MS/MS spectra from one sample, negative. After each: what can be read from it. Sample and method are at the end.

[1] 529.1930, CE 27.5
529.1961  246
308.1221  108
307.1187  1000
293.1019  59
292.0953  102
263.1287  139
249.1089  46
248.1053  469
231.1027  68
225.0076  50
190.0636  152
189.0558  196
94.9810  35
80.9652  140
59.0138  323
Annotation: Tentative composition C24H33O13-.
Peaks:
  m/z 59.0138 C2H3O2-
  m/z 189.0558 C11H9O3-
  m/z 190.0636 C11H10O3-•
  m/z 231.1027 C14H15O3-
  m/z 248.1053 C14H16O4-•
  m/z 263.1287 C15H19O4-
  m/z 292.0953 C15H16O6-•
  m/z 307.1187 C16H19O6-
  m/z 529.1961 precursor

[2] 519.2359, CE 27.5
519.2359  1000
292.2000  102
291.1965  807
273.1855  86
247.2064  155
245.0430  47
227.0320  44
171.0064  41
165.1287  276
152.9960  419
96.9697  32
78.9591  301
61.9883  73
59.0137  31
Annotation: Tentative composition C24H40O10P-.
Peaks:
  m/z 78.9591 O3P-
  m/z 152.9960 C3H6O5P-
  m/z 165.1287 C11H17O-
  m/z 171.0064 C3H8O6P-
  m/z 227.0320 C6H12O7P-
  m/z 245.0430 C6H14O8P-
  m/z 247.2064 C17H27O-
  m/z 273.1855 C18H25O2-
  m/z 291.1965 C18H27O3-
  m/z 519.2359 precursor

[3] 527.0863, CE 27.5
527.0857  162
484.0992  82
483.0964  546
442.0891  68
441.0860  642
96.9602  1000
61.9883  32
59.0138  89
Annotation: Neutral losses: CO2 to 483.0964, C3H2O3 to 441.0860. Small ions: 59.0138 C2H3O2-. No confident formula. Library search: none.

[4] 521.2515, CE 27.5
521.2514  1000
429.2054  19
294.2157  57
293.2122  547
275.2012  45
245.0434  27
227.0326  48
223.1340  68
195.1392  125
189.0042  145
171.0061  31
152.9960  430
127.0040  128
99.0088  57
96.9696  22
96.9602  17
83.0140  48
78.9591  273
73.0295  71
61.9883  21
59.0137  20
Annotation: Tentatively the lipid LPG 18:3;O (C24H43O10P, [M-H]-).
Peaks:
  m/z 73.0295 C3H5O2-
  m/z 78.9591 O3P-
  m/z 83.0140 C4H3O2-
  m/z 96.9696 H2O4P-
  m/z 99.0088 C4H3O3-
  m/z 127.0040 C5H3O4-
  m/z 152.9960 C3H6O5P-
  m/z 171.0061 C3H8O6P-
  m/z 189.0042 C6H5O7-
  m/z 195.1392 C12H19O2-
  m/z 223.1340 C13H19O3-
  m/z 227.0326 C6H12O7P-
  m/z 245.0434 C6H14O8P-
  m/z 275.2012 C18H27O2-
  m/z 293.2122 C18H29O3-
  m/z 521.2514 precursor

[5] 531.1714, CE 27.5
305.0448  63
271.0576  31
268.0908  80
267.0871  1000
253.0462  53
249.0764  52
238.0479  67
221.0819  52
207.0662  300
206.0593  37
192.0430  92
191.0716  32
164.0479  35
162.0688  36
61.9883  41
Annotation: Tentative composition C23H31O14-.
Peaks:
  m/z 207.0662 C11H11O4-
  m/z 221.0819 C12H13O4-
  m/z 249.0764 C13H13O5-
  m/z 267.0871 C13H15O6-

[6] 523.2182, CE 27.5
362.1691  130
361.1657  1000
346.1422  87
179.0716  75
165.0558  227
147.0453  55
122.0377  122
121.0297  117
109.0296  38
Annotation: Tentatively Secoisolariciresinol monoglucoside, COc1cc(CC(CO)C(COC2OC(CO)C(O)C(O)C2O)Cc2ccc(O)c(OC)c2)ccc1O or a related isomer (C26H36O11, [M-H]-). Class: Lignan glycosides.
Chance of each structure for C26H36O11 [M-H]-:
  54% Secoisolariciresinol monoglucoside, COc1cc(CC(CO)C(COC2OC(CO)C(O)C(O)C2O)Cc2ccc(O)c(OC)c2)ccc1O
  46% other
Peaks:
  m/z 121.0297 C7H5O2-
  m/z 122.0377 C7H6O2-•
  m/z 147.0453 C9H7O2-
  m/z 165.0558 C9H9O3-
  m/z 179.0716 C10H11O3-
  m/z 361.1657 C20H25O6-

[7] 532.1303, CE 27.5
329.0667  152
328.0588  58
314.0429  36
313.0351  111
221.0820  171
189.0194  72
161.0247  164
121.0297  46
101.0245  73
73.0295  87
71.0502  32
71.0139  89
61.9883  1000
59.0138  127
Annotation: Small ions: 101.0245 C4H5O3-, 73.0295 C3H5O2-, 71.0139 C3H3O2-, 59.0138 C2H3O2-. No confident formula. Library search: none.

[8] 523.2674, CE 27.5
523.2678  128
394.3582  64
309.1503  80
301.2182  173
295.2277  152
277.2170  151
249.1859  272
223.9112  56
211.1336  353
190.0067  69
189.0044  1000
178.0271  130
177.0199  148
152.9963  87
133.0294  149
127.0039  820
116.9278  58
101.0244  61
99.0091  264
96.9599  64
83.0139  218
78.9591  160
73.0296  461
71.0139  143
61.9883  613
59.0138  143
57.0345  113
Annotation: Small ions: 127.0039 C5H3O4-, 101.0244 C4H5O3-, 99.0091 C4H3O3-, 83.0139 C4H3O2-, 73.0296 C3H5O2-, 71.0139 C3H3O2-, 59.0138 C2H3O2-, 57.0345 C3H5O-. No confident formula. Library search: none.

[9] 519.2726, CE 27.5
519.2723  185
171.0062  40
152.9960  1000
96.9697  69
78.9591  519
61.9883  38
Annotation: Likely formula C25H45O9P ([M-H]-, ion C25H44O9P-). Class: Glycerophospholipids.
Peaks:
  m/z 78.9591 O3P-
  m/z 96.9697 H2O4P-
  m/z 152.9960 C3H6O5P-
  m/z 171.0062 C3H8O6P-
  m/z 519.2723 precursor

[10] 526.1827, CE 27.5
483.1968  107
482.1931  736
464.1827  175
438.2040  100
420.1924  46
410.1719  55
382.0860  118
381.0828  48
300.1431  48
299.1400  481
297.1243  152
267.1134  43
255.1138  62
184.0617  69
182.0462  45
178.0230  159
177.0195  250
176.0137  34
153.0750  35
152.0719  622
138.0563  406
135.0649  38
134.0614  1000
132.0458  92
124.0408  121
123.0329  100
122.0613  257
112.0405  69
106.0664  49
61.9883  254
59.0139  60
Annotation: Neutral losses: CO2 to 482.1931. Small ions: 152.0719 C8H10NO2-, 138.0563 C7H8NO2-, 124.0408 C6H6NO2-, 122.0613 C7H8NO-, 112.0405 C5H6NO2-, 59.0139 C2H3O2-. Candidate ion formulas, none certain: C26H28N3O9-, score 0.38. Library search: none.

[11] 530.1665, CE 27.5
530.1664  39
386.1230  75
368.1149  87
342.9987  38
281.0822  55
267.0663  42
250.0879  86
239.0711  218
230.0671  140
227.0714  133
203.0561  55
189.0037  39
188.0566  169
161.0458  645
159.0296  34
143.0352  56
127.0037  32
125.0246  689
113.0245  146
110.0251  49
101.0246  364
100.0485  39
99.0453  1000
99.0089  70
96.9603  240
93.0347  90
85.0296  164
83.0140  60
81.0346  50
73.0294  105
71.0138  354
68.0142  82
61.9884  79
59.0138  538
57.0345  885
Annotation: Likely formula C26H29NO11 ([M-H]-, ion C26H28NO11-).
Peaks:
  m/z 57.0345 C3H5O-
  m/z 59.0138 C2H3O2-
  m/z 68.0142 C3H2NO-
  m/z 71.0138 C3H3O2-
  m/z 73.0294 C3H5O2-
  m/z 81.0346 C5H5O-
  m/z 83.0140 C4H3O2-
  m/z 85.0296 C4H5O2-
  m/z 93.0347 C6H5O-
  m/z 99.0089 C4H3O3-
  m/z 99.0453 C5H7O2-
  m/z 101.0246 C4H5O3-
  m/z 110.0251 C5H4NO2-
  m/z 113.0245 C5H5O3-
  m/z 125.0246 C6H5O3-
  m/z 143.0352 C6H7O4-
  m/z 161.0458 C6H9O5-
  m/z 188.0566 C7H10NO5-
  m/z 203.0561 C8H11O6-
  m/z 227.0714 C14H11O3-
  m/z 230.0671 C9H12NO6-
  m/z 239.0711 C15H11O3-
  m/z 250.0879 C16H12NO2-
  m/z 267.0663 C16H11O4-
  m/z 281.0822 C17H13O4-
  m/z 368.1149 C20H18NO6-
  m/z 530.1664 precursor

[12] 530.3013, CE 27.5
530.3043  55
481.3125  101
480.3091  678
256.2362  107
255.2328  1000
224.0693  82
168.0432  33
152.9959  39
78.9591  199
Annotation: Probably LPC 16:0, C24H50NO7P, as [M+Cl]-.
Peaks:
  m/z 255.2328 C16H31O2-
  m/z 530.3043 precursor

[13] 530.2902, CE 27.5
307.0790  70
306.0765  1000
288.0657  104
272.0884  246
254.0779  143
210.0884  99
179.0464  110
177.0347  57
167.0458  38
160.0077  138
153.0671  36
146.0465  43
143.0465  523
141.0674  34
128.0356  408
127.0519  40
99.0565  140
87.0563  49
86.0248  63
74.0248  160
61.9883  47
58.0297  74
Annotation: Tentative composition C25H44N3O7S-.
Peaks:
  m/z 58.0297 C2H4NO-
  m/z 74.0248 C2H4NO2-
  m/z 86.0248 C3H4NO2-
  m/z 87.0563 C3H7N2O-
  m/z 99.0565 C4H7N2O-
  m/z 127.0519 C5H7N2O2-
  m/z 128.0356 C5H6NO3-
  m/z 143.0465 C5H7N2O3-
  m/z 146.0465 C5H8NO4-
  m/z 160.0077 C5H6NO3S-
  m/z 179.0464 C8H7N2O3-
  m/z 210.0884 C9H12N3O3-
  m/z 254.0779 C10H12N3O5-
  m/z 272.0884 C10H14N3O6-
  m/z 288.0657 C10H14N3O5S-
  m/z 306.0765 C10H16N3O6S-

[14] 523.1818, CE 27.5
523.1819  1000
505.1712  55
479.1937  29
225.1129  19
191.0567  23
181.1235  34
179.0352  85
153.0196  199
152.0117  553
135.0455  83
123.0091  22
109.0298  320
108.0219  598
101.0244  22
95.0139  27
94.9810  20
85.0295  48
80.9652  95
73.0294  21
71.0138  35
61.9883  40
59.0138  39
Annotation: Candidate ion formulas, none certain: C25H31O12-, score 0.84. The first would be C25H32O12 as [M-H]-. If C25H31O12-: fragments: 505.1712 C25H29O11-, 479.1937 C24H31O10-, 181.1235 C11H17O2-, 179.0352 C9H7O4-, 153.0196 C7H5O4-, 135.0455 C8H7O2-, 109.0298 C6H5O2-, 95.0139 C5H3O2-, 85.0295 C4H5O2-, 71.0138 C3H3O2-, 59.0138 C2H3O2-. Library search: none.

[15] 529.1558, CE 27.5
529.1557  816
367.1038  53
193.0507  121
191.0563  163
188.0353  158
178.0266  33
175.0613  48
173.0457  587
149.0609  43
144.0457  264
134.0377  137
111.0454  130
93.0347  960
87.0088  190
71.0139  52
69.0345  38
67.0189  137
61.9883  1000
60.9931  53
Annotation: Ion formula C23H29O14-; adduct and structure open.
Peaks:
  m/z 60.9931 CHO3-
  m/z 67.0189 C4H3O-
  m/z 71.0139 C3H3O2-
  m/z 87.0088 C3H3O3-
  m/z 93.0347 C6H5O-
  m/z 111.0454 C6H7O2-
  m/z 134.0377 C8H6O2-•
  m/z 149.0609 C9H9O2-
  m/z 173.0457 C7H9O5-
  m/z 175.0613 C7H11O5-
  m/z 191.0563 C7H11O6-
  m/z 193.0507 C10H9O4-
  m/z 367.1038 C17H19O9-
  m/z 529.1557 precursor

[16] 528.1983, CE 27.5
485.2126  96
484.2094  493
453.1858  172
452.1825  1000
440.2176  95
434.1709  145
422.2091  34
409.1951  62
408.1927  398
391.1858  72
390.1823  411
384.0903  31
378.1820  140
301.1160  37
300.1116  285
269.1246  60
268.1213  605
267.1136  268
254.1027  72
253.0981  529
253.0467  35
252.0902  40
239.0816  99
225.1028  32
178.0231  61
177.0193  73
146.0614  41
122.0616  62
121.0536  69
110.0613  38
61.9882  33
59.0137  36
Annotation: Tentative composition C26H30N3O9-.
Peaks:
  m/z 122.0616 C7H8NO-
  m/z 146.0614 C9H8NO-
  m/z 177.0193 C9H5O4-
  m/z 253.0981 C15H13N2O2-
  m/z 267.1136 C16H15N2O2-
  m/z 268.1213 C16H16N2O2-•
  m/z 300.1116 C16H16N2O4-•
  m/z 378.1820 C22H24N3O3-
  m/z 390.1823 C23H24N3O3-
  m/z 408.1927 C23H26N3O4-
  m/z 434.1709 C21H26N2O8-•
  m/z 452.1825 C24H26N3O6- (C2H4O3 lost)
  m/z 484.2094 C25H30N3O7- (CO2 lost)

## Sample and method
Species named by the depositors: Coriandrum sativum
Acquired on: Q Exactive
Title: Reference metabolome of Coriandrum sativum, several tissues, redundant spectra removed
